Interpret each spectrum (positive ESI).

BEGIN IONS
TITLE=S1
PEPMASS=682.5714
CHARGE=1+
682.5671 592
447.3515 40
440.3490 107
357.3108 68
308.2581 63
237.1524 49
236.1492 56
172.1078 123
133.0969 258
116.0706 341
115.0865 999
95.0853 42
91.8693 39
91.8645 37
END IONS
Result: Low-mass fragments fit 172.1078 C7H14N3O2+, 133.0969 C5H13N2O2+, 116.0706 C5H10NO2+, 115.0865 C5H11N2O+. Observed at 10.2 min.

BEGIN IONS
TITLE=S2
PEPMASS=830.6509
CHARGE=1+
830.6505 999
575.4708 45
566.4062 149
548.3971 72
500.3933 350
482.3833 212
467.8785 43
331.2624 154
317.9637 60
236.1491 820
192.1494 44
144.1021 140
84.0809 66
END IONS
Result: Low-mass fragments fit 144.1021 C7H14NO2+, 84.0809 C5H10N+. Observed at 10.9 min.

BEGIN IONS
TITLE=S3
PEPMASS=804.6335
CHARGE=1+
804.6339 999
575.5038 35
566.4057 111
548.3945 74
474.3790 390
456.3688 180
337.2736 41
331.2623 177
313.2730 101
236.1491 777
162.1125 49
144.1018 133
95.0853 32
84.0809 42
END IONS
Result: Low-mass fragments fit 162.1125 C7H16NO3+, 84.0809 C5H10N+. Observed at 11.0 min.

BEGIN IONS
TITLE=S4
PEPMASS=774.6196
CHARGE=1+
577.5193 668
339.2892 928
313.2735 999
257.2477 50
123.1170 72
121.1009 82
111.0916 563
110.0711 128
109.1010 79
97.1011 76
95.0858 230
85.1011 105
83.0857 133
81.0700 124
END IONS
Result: Low-mass fragments fit 123.1170 C9H15+, 121.1009 C9H13+, 111.0916 C6H11N2+, 110.0711 C5H8N3+, 109.1010 C8H13+, 97.1011 C7H13+, 95.0858 C7H11+, 85.1011 C6H13+, 83.0857 C6H11+, 81.0700 C6H9+. Observed at 11.8 min.

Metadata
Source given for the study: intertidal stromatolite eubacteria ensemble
Instrument: Q Exactive
Preparation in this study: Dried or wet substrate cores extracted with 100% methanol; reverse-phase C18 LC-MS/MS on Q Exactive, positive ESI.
This injection: material: stromatolite substrate core; time: day 1; extract: methanol (100%); setting: Lower of pool; method: C18 reverse phase, positive ESI, Q Exactive; core depth: top
Data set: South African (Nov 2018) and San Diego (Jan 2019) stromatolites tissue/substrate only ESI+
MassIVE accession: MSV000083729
